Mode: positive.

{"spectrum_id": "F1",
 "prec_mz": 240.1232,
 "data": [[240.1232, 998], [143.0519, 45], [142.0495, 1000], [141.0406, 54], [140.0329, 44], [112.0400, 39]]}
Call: Small ions: 142.0495 C6H8NO3+. Candidate ion formulas, none certain: C12H18NO4+ 0.10. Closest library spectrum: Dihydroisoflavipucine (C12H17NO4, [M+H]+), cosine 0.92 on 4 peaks; too weak to name it. Observed at 3.3 min.

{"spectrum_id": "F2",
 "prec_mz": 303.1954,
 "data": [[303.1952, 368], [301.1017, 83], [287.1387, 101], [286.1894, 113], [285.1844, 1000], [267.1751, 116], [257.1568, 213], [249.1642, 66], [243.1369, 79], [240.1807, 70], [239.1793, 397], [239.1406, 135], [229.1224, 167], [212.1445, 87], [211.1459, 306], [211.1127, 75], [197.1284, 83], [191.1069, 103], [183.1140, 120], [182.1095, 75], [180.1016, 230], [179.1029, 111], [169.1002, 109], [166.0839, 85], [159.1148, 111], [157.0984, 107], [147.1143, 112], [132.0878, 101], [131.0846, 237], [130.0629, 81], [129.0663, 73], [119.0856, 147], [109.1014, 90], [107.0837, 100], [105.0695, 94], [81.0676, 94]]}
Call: Losses from the precursor: H2O to 285.1844, 2 H2O to 267.1751, CH2O2 + H2O to 239.1793. Ion formula C19H27O3+; adduct and structure open. This scan alone may not settle the call. Observed at 3.4 min.
Candidates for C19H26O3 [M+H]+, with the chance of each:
- 7-Keto-dehydroepiandrosterone, CC12CCC3C(C(=O)C=C4CC(O)CCC43C)C1CCC2=O: 0.23
- not listed: 0.77

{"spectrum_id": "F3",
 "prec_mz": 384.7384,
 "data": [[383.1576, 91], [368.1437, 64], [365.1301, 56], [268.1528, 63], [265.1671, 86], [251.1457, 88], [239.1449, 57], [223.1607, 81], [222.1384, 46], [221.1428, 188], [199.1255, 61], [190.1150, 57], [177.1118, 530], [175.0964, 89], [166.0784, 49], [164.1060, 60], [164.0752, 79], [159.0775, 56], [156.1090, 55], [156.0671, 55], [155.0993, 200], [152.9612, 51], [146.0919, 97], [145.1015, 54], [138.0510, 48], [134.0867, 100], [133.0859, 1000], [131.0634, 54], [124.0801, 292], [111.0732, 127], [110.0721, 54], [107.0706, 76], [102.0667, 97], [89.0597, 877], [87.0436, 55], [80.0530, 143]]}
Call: Small ions: 146.0919 C5H12N3O2+, 145.1015 C11H13+, 133.0859 C6H13O3+, 107.0706 C4H11O3+, 89.0597 C4H9O2+, 87.0436 C4H7O2+. No formula scored well. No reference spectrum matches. Observed at 3.3 min.

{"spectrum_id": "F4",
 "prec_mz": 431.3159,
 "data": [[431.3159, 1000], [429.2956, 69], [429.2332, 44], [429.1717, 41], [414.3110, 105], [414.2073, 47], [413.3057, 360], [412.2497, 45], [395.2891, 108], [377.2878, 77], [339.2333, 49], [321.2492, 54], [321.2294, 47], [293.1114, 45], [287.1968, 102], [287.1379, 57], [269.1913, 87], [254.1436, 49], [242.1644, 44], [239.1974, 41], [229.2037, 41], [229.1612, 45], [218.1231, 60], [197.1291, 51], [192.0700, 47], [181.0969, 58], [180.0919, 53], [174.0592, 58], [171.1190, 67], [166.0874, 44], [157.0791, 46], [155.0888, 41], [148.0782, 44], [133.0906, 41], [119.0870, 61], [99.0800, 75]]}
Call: Losses from the precursor: H2O to 413.3057. Peaks explained: 413.3057 C27H41O3+, 99.0800 C6H11O+. Best ion formula, uncertain: C27H43O4+. Observed at 3.3 min.

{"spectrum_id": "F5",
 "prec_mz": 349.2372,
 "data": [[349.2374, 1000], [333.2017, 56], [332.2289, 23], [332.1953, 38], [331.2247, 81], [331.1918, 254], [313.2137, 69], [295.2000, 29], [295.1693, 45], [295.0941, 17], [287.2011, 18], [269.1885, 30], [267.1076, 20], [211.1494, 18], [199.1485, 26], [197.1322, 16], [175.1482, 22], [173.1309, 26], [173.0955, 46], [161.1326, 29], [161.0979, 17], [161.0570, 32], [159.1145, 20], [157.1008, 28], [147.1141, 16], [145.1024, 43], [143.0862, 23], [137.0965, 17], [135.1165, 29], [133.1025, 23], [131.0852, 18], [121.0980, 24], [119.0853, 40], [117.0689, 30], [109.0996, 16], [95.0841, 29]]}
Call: Main product ions: 331.2247 C21H31O3+, 269.1885 C19H25O+, 173.0955 C12H13O+, 161.1326 C12H17+, 119.0853 C9H11+, 117.0689 C9H9+. Best ion formula, uncertain: C21H33O4+. Observed at 3.3 min.

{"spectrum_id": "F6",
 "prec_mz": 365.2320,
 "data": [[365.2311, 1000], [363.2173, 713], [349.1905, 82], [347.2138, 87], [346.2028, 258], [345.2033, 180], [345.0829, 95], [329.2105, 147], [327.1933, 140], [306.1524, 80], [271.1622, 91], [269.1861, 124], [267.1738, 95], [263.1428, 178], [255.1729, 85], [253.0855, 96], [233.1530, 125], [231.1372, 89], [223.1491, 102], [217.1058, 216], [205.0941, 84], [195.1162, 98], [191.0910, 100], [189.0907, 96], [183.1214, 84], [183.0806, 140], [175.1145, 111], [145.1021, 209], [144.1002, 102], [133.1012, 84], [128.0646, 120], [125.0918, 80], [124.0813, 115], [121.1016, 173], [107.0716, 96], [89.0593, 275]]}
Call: Losses from the precursor: 2 H2O to 329.2105. Best ion formula, uncertain: C21H33O5+. Observed at 3.3 min.

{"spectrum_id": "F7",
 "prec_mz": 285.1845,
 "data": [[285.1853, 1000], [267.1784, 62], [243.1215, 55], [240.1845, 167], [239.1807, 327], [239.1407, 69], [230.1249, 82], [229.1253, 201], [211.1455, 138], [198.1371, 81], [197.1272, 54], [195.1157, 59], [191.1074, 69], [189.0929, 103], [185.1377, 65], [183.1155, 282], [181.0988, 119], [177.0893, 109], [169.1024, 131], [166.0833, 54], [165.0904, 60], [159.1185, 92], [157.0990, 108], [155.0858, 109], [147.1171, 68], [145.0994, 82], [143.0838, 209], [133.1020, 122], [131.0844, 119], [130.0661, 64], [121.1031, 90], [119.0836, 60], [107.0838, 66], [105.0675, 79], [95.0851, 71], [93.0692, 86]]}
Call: Ion formula C19H25O2+; adduct and structure open. This scan alone may not settle the call. Observed at 3.4 min.

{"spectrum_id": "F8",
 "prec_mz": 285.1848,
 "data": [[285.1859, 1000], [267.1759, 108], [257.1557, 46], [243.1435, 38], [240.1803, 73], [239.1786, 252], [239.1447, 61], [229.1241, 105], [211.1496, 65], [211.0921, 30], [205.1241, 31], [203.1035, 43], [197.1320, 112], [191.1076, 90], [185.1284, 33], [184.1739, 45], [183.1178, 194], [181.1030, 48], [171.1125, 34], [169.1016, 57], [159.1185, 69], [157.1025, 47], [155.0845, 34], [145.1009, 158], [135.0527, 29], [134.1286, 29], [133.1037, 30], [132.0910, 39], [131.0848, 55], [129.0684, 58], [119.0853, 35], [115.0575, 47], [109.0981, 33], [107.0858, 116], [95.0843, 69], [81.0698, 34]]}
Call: Losses from the precursor: CH2O2 to 239.1786. Small ions: 169.1016 C13H13+, 155.0845 C12H11+, 145.1009 C11H13+, 131.0848 C10H11+, 119.0853 C9H11+, 107.0858 C8H11+, 81.0698 C6H9+. No formula scored well. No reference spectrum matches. Observed at 3.4 min.

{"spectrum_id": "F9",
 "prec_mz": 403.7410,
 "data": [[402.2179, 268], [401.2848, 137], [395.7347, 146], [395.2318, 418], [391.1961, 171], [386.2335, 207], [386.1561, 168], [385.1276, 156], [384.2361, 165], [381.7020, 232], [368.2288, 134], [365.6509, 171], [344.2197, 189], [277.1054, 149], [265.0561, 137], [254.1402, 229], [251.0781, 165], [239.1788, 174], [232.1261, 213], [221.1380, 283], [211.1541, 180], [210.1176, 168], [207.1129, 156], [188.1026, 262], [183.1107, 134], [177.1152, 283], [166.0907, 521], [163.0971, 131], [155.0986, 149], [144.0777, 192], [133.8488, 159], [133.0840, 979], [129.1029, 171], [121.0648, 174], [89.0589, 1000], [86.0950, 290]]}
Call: Small ions: 121.0648 C8H9O+, 89.0589 C4H9O2+. No formula scored well. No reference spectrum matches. Observed at 3.3 min.

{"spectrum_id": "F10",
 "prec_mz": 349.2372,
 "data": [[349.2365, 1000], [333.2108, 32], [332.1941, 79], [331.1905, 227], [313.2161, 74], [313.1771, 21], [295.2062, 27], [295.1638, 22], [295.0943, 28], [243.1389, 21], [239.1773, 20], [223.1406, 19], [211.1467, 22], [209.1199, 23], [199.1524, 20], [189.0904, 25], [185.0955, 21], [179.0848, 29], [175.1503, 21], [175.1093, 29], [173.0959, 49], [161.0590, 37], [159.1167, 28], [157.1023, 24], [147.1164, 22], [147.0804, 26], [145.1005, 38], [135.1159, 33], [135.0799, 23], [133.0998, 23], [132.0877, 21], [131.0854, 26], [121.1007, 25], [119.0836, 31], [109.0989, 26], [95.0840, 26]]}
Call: Losses from the precursor: 2 H2O to 313.2161, 3 H2O to 295.2062. Ion formula C21H33O4+; adduct and structure open. Observed at 3.4 min.

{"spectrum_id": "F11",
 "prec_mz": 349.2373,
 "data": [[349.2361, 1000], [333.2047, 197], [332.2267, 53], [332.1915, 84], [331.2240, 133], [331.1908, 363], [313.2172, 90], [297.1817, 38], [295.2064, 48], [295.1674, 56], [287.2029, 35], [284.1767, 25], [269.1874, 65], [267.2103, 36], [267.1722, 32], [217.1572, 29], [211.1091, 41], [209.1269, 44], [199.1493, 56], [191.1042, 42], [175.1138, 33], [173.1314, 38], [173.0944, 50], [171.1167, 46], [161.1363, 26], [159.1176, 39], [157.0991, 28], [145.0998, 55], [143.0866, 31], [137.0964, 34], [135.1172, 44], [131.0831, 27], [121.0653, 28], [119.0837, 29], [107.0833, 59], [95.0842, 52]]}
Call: Losses from the precursor: 3 H2O to 295.2064. Best ion formula, uncertain: C21H33O4+. Observed at 3.3 min.

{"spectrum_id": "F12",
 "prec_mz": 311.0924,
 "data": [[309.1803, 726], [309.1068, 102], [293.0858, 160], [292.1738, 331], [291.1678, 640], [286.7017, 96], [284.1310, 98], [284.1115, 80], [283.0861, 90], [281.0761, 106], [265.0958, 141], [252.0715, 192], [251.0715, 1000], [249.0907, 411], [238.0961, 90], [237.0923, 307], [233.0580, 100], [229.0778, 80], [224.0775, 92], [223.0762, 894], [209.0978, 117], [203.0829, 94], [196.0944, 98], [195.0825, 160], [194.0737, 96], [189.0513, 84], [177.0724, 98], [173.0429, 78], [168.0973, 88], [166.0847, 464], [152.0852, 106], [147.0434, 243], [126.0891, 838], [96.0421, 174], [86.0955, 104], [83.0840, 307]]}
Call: Losses from the precursor: C2H4O2 to 251.0715, C2H2O3 to 237.0923. Small ions: 86.0955 C5H12N+. No formula scored well. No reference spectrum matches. Observed at 3.3 min.

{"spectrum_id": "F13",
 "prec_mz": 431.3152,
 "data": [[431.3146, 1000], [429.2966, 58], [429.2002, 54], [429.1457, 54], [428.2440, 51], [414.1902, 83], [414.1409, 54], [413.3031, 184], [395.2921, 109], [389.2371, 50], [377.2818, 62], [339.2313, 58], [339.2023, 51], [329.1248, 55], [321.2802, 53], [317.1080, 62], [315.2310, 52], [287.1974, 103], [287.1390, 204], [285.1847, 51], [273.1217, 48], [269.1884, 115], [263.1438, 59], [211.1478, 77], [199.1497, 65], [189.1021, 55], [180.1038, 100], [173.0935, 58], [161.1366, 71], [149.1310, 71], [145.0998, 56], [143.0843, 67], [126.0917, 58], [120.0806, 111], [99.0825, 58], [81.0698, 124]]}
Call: Losses from the precursor: H2O to 413.3031. Small ions: 126.0917 C7H12NO+, 120.0806 C8H10N+, 81.0698 C6H9+. No formula scored well. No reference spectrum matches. Observed at 3.3 min.

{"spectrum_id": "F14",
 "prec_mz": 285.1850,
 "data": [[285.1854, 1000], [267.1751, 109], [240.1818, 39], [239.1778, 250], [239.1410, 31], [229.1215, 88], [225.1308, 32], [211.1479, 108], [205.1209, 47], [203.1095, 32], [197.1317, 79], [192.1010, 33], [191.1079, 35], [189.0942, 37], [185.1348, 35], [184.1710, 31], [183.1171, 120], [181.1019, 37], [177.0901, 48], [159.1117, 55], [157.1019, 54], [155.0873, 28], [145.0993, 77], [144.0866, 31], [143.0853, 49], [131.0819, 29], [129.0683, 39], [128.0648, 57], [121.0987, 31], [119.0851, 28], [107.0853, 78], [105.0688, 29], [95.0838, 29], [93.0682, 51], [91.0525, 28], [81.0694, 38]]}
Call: Losses from the precursor: H2O to 267.1751, C4H8 to 229.1215. Ion formula C19H25O2+; adduct and structure open. Observed at 3.4 min.

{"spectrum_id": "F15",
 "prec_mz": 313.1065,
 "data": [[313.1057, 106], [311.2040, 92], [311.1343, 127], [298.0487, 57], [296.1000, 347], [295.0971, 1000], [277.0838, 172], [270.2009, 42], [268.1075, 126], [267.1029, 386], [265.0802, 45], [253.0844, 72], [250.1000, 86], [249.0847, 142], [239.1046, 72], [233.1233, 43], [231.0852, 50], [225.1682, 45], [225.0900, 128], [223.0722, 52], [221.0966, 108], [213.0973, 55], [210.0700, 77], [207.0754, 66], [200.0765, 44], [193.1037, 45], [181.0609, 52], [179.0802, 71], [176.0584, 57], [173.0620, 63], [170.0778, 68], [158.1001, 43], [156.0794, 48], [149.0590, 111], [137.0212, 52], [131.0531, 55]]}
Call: C18H17O5+; most likely C18H16O5 as [M+H]+. No structure assigned. This scan alone may not settle the call. Observed at 3.3 min.

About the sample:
Species: Homo sapiens
Mass spectrometer: maXis impact HD
Sample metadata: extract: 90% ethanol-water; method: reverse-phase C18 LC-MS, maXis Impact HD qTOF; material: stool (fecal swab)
Study: American Gut Phase 1 - Metabolomics
Keywords: human, stool, fecal, metabolome
